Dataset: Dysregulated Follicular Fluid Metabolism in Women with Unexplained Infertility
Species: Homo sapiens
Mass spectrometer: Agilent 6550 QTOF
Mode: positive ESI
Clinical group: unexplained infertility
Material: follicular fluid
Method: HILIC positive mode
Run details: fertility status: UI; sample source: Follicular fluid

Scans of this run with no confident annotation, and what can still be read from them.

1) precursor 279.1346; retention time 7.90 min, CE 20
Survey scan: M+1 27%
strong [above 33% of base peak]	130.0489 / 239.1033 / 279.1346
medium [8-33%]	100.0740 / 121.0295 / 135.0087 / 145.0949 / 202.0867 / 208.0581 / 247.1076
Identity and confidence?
Precursor loses CH4O to 247.1076. Low-mass fragments fit 130.0489 C5H8NO3+.

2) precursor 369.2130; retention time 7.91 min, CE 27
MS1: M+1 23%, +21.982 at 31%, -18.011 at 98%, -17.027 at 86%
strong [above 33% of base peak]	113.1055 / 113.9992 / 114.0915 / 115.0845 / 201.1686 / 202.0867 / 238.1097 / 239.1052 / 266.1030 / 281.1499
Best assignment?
Low-mass fragments fit 113.1055 C6H13N2+.

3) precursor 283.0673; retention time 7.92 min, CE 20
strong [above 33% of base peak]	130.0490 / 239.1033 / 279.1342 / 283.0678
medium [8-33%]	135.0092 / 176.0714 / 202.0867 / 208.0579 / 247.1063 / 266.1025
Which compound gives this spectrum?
Low-mass fragments fit 130.0490 C5H8NO3+. The spectrum may be mixed.

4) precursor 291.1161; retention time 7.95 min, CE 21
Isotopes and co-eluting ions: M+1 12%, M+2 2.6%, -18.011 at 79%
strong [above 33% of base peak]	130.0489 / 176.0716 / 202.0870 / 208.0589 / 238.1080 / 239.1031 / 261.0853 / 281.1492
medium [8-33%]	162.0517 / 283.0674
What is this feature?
Ion formula C11H19N2O7+; adduct and structure open. Another ion of the same compound would help confirm this.

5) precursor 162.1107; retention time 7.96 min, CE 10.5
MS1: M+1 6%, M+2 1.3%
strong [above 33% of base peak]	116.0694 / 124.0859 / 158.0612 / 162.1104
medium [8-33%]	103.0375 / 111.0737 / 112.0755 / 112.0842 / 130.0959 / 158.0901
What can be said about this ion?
Precursor loses C2H6O to 116.0694, C3H9N to 103.0375. Low-mass fragments fit 130.0959 C5H12N3O+, 116.0694 C5H10NO2+, 103.0375 C4H7O3+.

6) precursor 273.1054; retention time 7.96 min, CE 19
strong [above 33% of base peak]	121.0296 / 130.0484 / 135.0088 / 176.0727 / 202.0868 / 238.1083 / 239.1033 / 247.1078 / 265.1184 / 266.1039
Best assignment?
Best ion formula, uncertain: C11H17N2O6+. Another ion of the same compound would help confirm this.

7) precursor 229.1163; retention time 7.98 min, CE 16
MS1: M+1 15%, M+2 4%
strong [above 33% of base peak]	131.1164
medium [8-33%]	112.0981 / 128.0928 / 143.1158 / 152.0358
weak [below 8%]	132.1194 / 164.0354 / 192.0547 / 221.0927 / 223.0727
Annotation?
Candidate ion formulas, none certain: C10H17N2O4+ (score 0.51, explains 56%). If right, neutral C10H16N2O4, [M+H]+.

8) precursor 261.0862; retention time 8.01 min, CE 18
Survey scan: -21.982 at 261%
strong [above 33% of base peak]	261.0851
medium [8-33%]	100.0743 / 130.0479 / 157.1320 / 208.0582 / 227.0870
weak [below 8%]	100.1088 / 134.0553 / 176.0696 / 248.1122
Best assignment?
Tentatively 4-(2-Hydroxyethyl)-1-piperazineethanesulfonic acid, O=S(=O)(O)CCN1CCN(CCO)CC1 (C8H18N2O4S, [M+Na]+).
Chance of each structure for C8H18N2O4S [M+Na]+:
4-(2-Hydroxyethyl)-1-piperazineethanesulfonic acid, O=S(=O)(O)CCN1CCN(CCO)CC1 (0.61)
not listed (0.39)

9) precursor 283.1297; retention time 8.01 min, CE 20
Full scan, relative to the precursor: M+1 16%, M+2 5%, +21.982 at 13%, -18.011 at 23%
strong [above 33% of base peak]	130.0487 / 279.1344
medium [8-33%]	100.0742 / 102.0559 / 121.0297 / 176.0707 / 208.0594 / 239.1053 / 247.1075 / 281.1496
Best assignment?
Best ion formula, uncertain: C10H23N2O5S+. A better scan would help confirm this.

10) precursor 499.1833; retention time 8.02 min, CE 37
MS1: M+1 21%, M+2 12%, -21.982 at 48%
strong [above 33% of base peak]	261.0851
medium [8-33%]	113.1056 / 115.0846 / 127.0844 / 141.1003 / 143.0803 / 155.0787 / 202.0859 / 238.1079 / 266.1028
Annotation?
Best ion formula, uncertain: C16H36N4NaO8S2+. A better scan would help confirm this.

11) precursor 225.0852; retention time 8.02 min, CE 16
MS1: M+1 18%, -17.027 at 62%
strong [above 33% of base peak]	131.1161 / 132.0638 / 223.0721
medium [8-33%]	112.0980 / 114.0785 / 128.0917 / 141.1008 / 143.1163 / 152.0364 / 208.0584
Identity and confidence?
Best ion formula, uncertain: C10H13N2O4+. A better scan would help confirm this.

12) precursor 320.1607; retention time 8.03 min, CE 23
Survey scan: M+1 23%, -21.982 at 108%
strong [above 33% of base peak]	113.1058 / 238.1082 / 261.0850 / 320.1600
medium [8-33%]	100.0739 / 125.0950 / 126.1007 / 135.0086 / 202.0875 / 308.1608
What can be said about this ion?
Reads as metal adduct ion.

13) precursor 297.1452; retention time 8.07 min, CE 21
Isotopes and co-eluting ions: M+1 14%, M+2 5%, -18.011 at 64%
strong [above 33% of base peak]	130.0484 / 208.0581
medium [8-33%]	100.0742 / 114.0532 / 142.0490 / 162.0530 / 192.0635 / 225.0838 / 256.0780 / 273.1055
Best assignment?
Low-mass fragments fit 142.0490 C6H8NO3+.

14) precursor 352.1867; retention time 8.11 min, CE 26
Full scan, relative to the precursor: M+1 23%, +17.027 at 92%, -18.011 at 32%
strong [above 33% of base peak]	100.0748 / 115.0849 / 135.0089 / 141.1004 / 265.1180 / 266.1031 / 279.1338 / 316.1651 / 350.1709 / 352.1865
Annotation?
Candidate ion formulas, none certain: C14H30N3O5S+ (score 0.10, explains 91%). Precursor loses 2 H2O to 316.1651. Low-mass fragments fit 115.0849 C5H11N2O+.

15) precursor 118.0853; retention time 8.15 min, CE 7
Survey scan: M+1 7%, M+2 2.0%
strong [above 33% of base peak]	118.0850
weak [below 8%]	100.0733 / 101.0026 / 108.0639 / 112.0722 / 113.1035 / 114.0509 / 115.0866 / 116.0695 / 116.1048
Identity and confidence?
Ion formula C5H12NO2+; adduct and structure open.

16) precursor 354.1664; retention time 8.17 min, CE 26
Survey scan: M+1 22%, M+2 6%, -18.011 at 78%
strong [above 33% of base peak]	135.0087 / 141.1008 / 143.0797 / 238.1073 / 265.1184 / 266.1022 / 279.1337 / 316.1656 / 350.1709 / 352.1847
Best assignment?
Precursor loses C2H5NO2 to 279.1337. Low-mass fragments fit 143.0797 C6H11N2O2+.

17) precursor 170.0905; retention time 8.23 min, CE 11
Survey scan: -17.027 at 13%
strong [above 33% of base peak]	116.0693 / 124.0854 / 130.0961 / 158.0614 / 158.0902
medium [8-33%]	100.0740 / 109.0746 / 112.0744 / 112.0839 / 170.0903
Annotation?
Likely formula C7H11N3O2 ([M+H]+, ion C7H12N3O2+). A better scan would help confirm this.
Chance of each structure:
1-Methyl-L-histidine, Cn1cnc(CC(N)C(=O)O)c1 as [M+H]+ (0.07)
3-methylhistidine, C[n+]1c[nH]cc1CC(N)C(=O)O as [M+H]+ (0.04)
not listed (0.89)

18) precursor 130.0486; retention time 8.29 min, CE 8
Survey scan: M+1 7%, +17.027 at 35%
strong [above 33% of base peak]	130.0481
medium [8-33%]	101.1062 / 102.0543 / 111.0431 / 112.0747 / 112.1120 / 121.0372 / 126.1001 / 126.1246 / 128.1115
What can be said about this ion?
Best ion formula, uncertain: C5H8NO3+. Possibly formed in the source.

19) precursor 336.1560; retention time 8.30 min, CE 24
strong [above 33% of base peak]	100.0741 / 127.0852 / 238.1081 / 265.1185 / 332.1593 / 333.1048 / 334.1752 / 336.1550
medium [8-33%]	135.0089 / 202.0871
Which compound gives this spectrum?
No confident match or formula.

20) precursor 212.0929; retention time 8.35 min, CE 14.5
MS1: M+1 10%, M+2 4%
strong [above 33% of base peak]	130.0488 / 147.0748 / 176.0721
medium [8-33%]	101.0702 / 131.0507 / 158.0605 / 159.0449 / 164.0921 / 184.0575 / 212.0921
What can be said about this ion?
Precursor loses 2 H2O to 176.0721.

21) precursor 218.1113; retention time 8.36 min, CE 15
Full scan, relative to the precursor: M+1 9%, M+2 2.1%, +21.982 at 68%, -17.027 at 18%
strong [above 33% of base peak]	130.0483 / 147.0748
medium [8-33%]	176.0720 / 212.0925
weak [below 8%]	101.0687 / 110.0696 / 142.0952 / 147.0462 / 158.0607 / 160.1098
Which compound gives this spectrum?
Tentatively Alanyl-l-glutamine, CC(N)C(=O)NC(CCC(N)=O)C(=O)O or a related isomer (C8H15N3O4, [M+H]+).
Chance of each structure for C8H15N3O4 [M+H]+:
Alanyl-l-glutamine, CC(N)C(=O)NC(CCC(N)=O)C(=O)O (0.46)
not listed (0.54)

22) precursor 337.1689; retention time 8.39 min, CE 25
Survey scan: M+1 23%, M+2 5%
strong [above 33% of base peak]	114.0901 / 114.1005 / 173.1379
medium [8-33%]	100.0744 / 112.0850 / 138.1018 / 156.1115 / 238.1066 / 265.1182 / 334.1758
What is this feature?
Low-mass fragments fit 173.1379 C7H17N4O+, 156.1115 C7H14N3O+.

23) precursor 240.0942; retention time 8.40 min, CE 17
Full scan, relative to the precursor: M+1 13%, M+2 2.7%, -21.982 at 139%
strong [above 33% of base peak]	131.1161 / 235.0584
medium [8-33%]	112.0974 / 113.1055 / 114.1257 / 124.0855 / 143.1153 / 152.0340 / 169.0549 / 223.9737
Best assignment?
Ion formula C8H15N3NaO4+; adduct and structure open. Another ion of the same compound would help confirm this.

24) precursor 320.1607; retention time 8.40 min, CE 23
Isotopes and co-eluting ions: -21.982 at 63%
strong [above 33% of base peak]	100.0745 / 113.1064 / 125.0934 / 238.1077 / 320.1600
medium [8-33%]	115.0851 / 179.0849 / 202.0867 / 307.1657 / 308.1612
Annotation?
Low-mass fragments fit 115.0851 C5H11N2O+, 113.1064 C6H13N2+.

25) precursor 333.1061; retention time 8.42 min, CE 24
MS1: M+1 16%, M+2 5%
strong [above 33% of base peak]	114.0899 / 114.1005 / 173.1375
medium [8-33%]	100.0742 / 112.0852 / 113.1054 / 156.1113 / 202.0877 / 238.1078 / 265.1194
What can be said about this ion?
Low-mass fragments fit 173.1375 C7H17N4O+, 156.1113 C7H14N3O+, 112.0852 C5H10N3+.

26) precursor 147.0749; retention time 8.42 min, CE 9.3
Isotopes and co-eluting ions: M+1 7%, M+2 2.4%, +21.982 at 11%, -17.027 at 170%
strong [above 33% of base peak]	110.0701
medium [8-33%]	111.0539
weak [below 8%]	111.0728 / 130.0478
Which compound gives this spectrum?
Ion formula C5H11N2O3+; adduct and structure open. Possibly formed in the source.

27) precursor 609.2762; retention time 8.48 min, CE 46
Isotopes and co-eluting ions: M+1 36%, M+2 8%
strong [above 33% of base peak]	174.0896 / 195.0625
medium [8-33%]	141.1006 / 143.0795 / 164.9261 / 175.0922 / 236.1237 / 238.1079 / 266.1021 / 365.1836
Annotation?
Tentatively Reserpine, COC(=O)C1C2CC3c4[nH]c5cc(OC)ccc5c4CCN3CC2CC(OC(=O)c2cc(OC)c(OC)c(OC)c2)C1OC (C33H40N2O9, [M+H]+).
Chance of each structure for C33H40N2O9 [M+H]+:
Reserpine, COC(=O)C1C2CC3c4[nH]c5cc(OC)ccc5c4CCN3CC2CC(OC(=O)c2cc(OC)c(OC)c(OC)c2)C1OC (0.62)
Methoserpidine, COC(=O)C1C2CC3c4[nH]c5ccc(OC)cc5c4CCN3CC2CC(OC(=O)c2cc(OC)c(OC)c(OC)c2)C1OC (0.12)
not listed (0.26)

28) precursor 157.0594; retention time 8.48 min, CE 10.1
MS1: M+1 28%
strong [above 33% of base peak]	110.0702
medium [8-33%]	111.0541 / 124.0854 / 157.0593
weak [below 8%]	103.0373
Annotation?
Precursor loses CH2O2 to 111.0541. Low-mass fragments fit 111.0541 C5H7N2O+.

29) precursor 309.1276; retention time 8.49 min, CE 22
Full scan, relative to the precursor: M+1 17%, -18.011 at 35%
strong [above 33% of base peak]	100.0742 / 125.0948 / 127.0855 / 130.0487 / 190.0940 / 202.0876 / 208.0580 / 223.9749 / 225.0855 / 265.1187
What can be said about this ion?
Likely formula C11H20N2O8 ([M+H]+, ion C11H21N2O8+). A better scan would help confirm this.
Chance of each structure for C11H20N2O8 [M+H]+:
NC(=O)CCC(NCC(=O)C(O)C(O)C(O)CO)C(=O)O (0.33)
not listed (0.67)

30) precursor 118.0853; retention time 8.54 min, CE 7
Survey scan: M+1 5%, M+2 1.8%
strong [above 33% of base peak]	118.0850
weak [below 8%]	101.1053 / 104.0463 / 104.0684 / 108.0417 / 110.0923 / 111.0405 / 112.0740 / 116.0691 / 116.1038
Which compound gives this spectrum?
Best ion formula, uncertain: C5H12NO2+.

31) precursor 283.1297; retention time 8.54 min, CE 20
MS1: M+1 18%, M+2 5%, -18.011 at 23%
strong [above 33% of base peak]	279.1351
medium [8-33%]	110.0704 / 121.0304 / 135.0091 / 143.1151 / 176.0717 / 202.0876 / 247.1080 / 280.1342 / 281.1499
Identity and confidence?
Reads as metal adduct ion.

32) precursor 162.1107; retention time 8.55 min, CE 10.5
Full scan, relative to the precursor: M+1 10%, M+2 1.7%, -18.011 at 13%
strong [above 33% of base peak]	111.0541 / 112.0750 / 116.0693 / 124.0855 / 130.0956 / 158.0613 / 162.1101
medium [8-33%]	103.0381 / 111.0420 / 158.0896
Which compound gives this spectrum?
Best ion formula, uncertain: C7H16NO3+. The call may need more than this one scan. Much of the strong signal is not assigned to this ion.

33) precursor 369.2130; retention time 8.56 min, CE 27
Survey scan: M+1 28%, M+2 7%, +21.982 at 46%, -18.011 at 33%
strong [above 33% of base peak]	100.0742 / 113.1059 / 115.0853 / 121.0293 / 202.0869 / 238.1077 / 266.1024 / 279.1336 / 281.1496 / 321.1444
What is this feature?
Low-mass fragments fit 115.0853 C5H11N2O+, 113.1059 C6H13N2+.

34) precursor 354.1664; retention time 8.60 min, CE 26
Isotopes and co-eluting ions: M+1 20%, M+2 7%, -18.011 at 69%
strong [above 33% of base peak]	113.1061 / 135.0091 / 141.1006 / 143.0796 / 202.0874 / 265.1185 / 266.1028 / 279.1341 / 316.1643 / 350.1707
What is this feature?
Precursor loses C2H5NO2 to 279.1341. Low-mass fragments fit 143.0796 C6H11N2O2+, 113.1061 C6H13N2+.
